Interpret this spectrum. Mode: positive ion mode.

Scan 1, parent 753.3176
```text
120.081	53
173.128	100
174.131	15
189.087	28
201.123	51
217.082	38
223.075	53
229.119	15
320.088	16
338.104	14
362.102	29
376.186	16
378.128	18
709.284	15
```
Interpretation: No annotation. Eluted at 4.5 min.

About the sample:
Sample origin: Mus musculus
Acquired on: impact
Method: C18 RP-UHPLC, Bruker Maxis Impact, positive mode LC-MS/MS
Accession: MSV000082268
